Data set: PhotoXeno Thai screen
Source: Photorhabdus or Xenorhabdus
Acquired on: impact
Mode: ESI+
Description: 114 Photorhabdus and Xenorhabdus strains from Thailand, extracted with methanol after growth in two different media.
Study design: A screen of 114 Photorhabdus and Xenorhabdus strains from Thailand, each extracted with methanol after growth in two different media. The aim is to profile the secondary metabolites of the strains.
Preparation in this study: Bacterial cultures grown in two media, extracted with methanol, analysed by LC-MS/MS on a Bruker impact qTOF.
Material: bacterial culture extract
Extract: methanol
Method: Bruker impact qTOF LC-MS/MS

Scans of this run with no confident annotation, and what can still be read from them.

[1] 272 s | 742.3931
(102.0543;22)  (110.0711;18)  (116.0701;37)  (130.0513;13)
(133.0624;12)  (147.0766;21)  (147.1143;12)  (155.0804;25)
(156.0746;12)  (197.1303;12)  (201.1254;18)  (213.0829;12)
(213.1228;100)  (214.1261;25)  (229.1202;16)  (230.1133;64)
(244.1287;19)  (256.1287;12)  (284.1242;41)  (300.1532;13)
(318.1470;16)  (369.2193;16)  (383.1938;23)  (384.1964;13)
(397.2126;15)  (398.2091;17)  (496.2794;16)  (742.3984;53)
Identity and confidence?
C33H56N7O12+; most likely C33H55N7O12 as [M+H]+. No structure assigned. A better scan would help confirm this.
Annotated peaks: 102.0543 C4H8NO2+ | 110.0711 C5H8N3+ | 116.0701 C5H10NO2+ | 147.0766 C5H11N2O3+ | 147.1143 C11H15+ | 155.0804 C7H11N2O2+ | 197.1303 C15H17+ | 201.1254 C14H17O+ | 213.0829 C4H13N4O6+ | 213.1228 C10H17N2O3+ | 742.3984 precursor
Candidates for C33H55N7O12 [M+H]+, with the chance of each: CCC(C)C(NC(=O)C(CCC(=O)O)NC(=O)CNC(=O)C1CCCN1C(=O)C(N)C(C)C)C(=O)NC(C(=O)NC(CCC(=O)O)C(=O)O)C(C)C, p=0.44 | other, p=0.56

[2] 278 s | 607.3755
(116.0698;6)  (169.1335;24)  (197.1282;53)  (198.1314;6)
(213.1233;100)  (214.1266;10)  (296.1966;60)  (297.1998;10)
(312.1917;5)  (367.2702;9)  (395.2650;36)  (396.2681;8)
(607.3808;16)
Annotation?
Tentatively CC(C)C(NC(=O)C1CCCN1)C(=O)NC(C(=O)NC(C(=O)N1CCCC1C(=O)N1CCCC1C(=O)O)C(C)C)C(C)C or a related isomer (C30H50N6O7, [M+H]+). Class: Polypeptides.
Annotated peaks: 116.0698 C5H10NO2+ | 169.1335 C9H17N2O+ | 197.1282 C10H17N2O2+ | 213.1233 C10H17N2O3+ | 607.3808 precursor
Candidates for C30H50N6O7 [M+H]+, with the chance of each: CC(C)C(NC(=O)C1CCCN1)C(=O)NC(C(=O)NC(C(=O)N1CCCC1C(=O)N1CCCC1C(=O)O)C(C)C)C(C)C, p=0.65 | CC(C)C(N)C(=O)N1CCCC1C(=O)NC(C(=O)NC(C(=O)N1CCCC1C(=O)N1CCCC1C(=O)O)C(C)C)C(C)C (in silico), p=0.04 | other, p=0.31

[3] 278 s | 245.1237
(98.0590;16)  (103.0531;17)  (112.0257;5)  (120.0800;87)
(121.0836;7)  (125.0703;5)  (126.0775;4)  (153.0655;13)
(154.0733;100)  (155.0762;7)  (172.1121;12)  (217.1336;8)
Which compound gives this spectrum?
[M+H]+ of C14H16N2O2; probably cyclo(L-Phe-D-Pro), O=C1NC(Cc2ccccc2)C(=O)N2CCCC12 or a near isomer. Class: Carboxylic acids and derivatives.
Annotated peaks: 98.0590 C5H8NO+ | 103.0531 C8H7+ | 125.0703 C6H9N2O+ | 153.0655 C7H9N2O2+ loss of C7H8 | 172.1121 C12H14N+ loss of C2H3NO2 | 217.1336 C13H17N2O+ loss of CO
Candidates for C14H16N2O2 [M+H]+, with the chance of each: cyclo(L-Phe-D-Pro), O=C1NC(Cc2ccccc2)C(=O)N2CCCC12, p=0.84 | other, p=0.16

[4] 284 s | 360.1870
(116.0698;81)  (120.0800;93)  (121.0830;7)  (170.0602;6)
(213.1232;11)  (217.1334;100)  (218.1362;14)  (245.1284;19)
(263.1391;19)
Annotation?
Tentatively Pro-Phe-Pro, O=C(NC(Cc1ccccc1)C(=O)N1CCCC1C(=O)O)C1CCCN1 or a related isomer (C19H25N3O4, [M+H]+). Class: Polypeptides.
Annotated peaks: 116.0698 C5H10NO2+ | 170.0602 C11H8NO+ | 213.1232 C10H17N2O3+ | 217.1334 C13H17N2O+ | 245.1284 C14H17N2O2+ | 263.1391 C14H19N2O3+ loss of C5H7NO
Candidates for C19H25N3O4 [M+H]+, with the chance of each: Pro-Phe-Pro, O=C(NC(Cc1ccccc1)C(=O)N1CCCC1C(=O)O)C1CCCN1, p=0.58 | Phe-Pro-Pro, NC(Cc1ccccc1)C(=O)N1CCCC1C(=O)N1CCCC1C(=O)O, p=0.08 | other, p=0.34

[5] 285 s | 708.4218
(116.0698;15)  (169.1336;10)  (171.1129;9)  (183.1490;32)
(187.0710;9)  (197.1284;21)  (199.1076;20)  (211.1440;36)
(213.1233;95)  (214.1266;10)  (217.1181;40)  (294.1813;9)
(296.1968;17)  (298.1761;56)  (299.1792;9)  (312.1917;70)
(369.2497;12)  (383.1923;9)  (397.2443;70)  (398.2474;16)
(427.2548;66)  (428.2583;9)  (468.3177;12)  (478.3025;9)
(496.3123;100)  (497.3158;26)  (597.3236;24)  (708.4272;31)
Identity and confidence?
[M+H]+ of C34H57N7O9; probably CC(C)C(NC(=O)C(NC(=O)C1CCCN1C(=O)C(N)C(C)O)C(C)C)C(=O)NC(C(=O)N1CCCC1C(=O)N1CCCC1C(=O)O)C(C)C or a near isomer. Class: Polypeptides.
Annotated peaks: 116.0698 C5H10NO2+ | 169.1336 C9H17N2O+ | 171.1129 C8H15N2O2+ | 183.1490 C10H19N2O+ | 197.1284 C10H17N2O2+ | 199.1076 C9H15N2O3+ | 211.1440 C11H19N2O2+ | 213.1233 C10H17N2O3+ | 708.4272 precursor
Candidates for C34H57N7O9 [M+H]+, with the chance of each: CC(C)C(NC(=O)C(NC(=O)C1CCCN1C(=O)C(N)C(C)O)C(C)C)C(=O)NC(C(=O)N1CCCC1C(=O)N1CCCC1C(=O)O)C(C)C, p=0.71 | other, p=0.29

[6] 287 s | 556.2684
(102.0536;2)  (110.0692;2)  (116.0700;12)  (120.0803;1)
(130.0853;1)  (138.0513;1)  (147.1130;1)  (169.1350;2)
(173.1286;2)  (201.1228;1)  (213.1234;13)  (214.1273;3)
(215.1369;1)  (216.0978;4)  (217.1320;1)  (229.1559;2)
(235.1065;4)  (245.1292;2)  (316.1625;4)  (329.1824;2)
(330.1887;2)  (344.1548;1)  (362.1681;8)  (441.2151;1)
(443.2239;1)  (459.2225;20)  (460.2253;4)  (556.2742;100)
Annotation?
C26H39N5NaO7+; most likely C26H39N5O7 as [M+Na]+. No structure assigned.
Annotated peaks: 102.0536 C4H8NO2+ | 116.0700 C5H10NO2+ | 130.0853 C6H12NO2+ | 556.2742 precursor

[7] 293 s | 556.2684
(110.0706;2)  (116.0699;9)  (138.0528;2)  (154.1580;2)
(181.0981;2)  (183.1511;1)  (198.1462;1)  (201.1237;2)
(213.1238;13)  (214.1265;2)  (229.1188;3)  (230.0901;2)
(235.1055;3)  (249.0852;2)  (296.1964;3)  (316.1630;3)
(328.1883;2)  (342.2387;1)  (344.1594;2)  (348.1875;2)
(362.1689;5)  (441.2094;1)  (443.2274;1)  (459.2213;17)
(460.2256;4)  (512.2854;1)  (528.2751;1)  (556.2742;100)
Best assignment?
C26H39N5NaO7+; most likely C26H39N5O7 as [M+Na]+. No structure assigned.
Annotated peaks: 110.0706 C5H8N3+ | 116.0699 C5H10NO2+ | 154.1580 C10H20N+ | 512.2854 C25H39N5NaO5+ loss of CO2 | 528.2751 C25H39N5NaO6+ loss of CO | 556.2742 precursor

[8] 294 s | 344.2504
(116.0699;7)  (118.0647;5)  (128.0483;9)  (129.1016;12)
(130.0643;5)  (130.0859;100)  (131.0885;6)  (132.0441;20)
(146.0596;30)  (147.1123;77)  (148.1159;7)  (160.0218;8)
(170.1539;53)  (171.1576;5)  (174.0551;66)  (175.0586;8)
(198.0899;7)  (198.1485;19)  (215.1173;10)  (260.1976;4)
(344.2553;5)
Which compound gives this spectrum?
C17H34N3O4+; most likely C17H33N3O4 as [M+H]+. No structure assigned.
Annotated peaks: 116.0699 C5H10NO2+ | 118.0647 C8H8N+ | 128.0483 C9H6N+ | 129.1016 C6H13N2O+ | 130.0643 C9H8N+ | 130.0859 C6H12NO2+ | 132.0441 C8H6NO+ | 146.0596 C9H8NO+ | 147.1123 C6H15N2O2+ | 170.1539 C10H20NO+ | 174.0551 C10H8NO2+ | 198.1485 C11H20NO2+ | 344.2553 precursor

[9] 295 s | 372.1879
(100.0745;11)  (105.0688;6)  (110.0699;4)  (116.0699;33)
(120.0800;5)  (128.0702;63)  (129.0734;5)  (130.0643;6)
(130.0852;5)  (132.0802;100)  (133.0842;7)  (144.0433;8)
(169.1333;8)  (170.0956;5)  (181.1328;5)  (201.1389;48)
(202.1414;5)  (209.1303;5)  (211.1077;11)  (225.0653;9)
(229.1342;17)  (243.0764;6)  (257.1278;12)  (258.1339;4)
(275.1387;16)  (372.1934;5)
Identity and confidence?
Tentative composition C20H26N3O4+.
Annotated peaks: 100.0745 C5H10NO+ | 105.0688 C8H9+ | 110.0699 C5H8N3+ | 116.0699 C5H10NO2+ | 128.0702 C6H10NO2+ | 130.0643 C9H8N+ | 130.0852 C6H12NO2+ | 132.0802 C9H10N+ | 144.0433 C9H6NO+ | 169.1333 C9H17N2O+ | 170.0956 C12H12N+ | 181.1328 C10H17N2O+ | 201.1389 C13H17N2+ | 209.1303 C16H17+ | 211.1077 C10H15N2O3+ | 225.0653 C13H9N2O2+ | 229.1342 C14H17N2O+ | 257.1278 C15H17N2O2+ | 275.1387 C15H19N2O3+ loss of C5H7NO | 372.1934 precursor

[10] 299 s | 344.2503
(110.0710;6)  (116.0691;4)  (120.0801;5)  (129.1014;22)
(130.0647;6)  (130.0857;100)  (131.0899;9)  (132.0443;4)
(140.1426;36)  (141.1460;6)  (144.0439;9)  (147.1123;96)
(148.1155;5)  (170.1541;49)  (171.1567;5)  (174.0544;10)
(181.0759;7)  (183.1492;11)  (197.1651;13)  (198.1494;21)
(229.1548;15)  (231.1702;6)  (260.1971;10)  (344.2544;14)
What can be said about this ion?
C17H34N3O4+; most likely C17H33N3O4 as [M+H]+. No structure assigned.
Annotated peaks: 110.0710 C5H8N3+ | 116.0691 C5H10NO2+ | 129.1014 C6H13N2O+ | 130.0647 C9H8N+ | 130.0857 C6H12NO2+ | 132.0443 C8H6NO+ | 140.1426 C9H18N+ | 144.0439 C9H6NO+ | 147.1123 C6H15N2O2+ | 170.1541 C10H20NO+ | 174.0544 C10H8NO2+ | 183.1492 C10H19N2O+ | 197.1651 C11H21N2O+ | 198.1494 C11H20NO2+ | 231.1702 C11H23N2O3+ | 344.2544 precursor

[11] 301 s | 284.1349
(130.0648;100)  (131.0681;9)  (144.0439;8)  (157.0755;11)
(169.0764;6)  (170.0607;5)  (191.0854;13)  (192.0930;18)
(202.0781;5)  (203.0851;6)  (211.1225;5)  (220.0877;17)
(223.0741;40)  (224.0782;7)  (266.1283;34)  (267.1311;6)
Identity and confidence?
Likely calcium adduct ion: CaC10H25N2O3Na+.

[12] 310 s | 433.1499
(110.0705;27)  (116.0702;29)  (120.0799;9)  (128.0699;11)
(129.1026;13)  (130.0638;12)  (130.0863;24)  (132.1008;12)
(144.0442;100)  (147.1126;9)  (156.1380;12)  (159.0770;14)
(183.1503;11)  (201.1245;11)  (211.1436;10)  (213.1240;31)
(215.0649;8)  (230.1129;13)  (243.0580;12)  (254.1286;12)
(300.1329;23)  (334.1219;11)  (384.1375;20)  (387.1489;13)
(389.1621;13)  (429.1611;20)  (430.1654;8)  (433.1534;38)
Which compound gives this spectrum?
Mass differences fit CO2 to 389.1621. Fragments with one fitting formula: 116.0702 C5H10NO2+. No formula scored well. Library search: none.

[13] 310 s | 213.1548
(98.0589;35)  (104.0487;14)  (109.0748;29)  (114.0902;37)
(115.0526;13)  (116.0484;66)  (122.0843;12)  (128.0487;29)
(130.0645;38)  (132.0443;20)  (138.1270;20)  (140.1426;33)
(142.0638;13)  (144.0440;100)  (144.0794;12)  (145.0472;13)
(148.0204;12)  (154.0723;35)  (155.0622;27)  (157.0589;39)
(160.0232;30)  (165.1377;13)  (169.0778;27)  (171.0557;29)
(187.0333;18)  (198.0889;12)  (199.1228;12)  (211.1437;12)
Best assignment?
Fragments with one fitting formula: 140.1426 C9H18N+. No formula scored well. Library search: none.

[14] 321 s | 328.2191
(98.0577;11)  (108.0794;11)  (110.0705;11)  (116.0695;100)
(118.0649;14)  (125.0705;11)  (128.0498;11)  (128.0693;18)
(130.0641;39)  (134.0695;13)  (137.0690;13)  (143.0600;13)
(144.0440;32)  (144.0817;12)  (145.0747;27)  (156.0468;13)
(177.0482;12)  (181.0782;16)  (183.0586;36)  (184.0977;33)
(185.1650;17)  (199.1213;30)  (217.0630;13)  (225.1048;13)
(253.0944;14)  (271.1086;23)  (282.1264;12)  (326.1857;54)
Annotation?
Fragments with one fitting formula: 116.0695 C5H10NO2+. No formula scored well. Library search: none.

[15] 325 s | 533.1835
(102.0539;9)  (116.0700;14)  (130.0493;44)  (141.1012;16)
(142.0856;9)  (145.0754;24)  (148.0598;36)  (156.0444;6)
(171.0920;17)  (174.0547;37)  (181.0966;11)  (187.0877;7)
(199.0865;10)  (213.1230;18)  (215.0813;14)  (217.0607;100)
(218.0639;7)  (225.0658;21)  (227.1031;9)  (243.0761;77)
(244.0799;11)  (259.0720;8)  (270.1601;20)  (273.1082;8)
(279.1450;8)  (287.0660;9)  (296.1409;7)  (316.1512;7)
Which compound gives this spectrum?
Fragments with one fitting formula: 116.0700 C5H10NO2+, 102.0539 C4H8NO2+. No formula scored well. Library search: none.

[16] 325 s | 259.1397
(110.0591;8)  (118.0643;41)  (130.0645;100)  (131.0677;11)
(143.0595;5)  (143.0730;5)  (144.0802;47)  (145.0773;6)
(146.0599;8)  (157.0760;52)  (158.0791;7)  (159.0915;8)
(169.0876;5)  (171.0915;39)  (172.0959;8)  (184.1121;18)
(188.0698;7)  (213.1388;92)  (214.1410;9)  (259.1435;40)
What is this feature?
Formula candidates: C15H19N2O2+ (81% of fragment height). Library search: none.

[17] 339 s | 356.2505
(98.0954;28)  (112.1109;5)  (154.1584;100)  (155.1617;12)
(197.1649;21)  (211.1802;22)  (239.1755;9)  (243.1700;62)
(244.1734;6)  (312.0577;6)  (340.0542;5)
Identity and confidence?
C18H34N3O4+; most likely C18H33N3O4 as [M+H]+. No structure assigned. Class: Carboxylic acids and derivatives. A better scan would help confirm this.
Annotated peaks: 98.0954 C6H12N+ | 112.1109 C7H14N+ | 154.1584 C10H20N+ | 197.1649 C11H21N2O+ | 211.1802 C12H23N2O+ | 239.1755 C13H23N2O2+

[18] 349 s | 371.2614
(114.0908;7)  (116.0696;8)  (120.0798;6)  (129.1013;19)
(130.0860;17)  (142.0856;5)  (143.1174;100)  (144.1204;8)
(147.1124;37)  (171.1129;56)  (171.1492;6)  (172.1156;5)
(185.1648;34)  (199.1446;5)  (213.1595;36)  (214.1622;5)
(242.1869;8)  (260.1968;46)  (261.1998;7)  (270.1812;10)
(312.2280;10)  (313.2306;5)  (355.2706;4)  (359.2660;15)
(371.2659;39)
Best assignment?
Fragments with one fitting formula: 116.0696 C5H10NO2+. Formula candidates: C18H35N4O4+ (91% of fragment height). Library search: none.

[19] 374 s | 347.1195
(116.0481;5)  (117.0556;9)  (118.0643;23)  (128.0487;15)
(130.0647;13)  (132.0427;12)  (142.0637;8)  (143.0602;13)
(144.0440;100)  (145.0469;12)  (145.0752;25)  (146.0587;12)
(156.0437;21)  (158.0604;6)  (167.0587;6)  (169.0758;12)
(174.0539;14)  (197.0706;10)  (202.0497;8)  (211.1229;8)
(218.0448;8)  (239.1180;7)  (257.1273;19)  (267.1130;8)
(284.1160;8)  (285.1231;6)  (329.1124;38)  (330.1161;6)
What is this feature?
Likely calcium adduct ion: CaC17H25NO2S+.
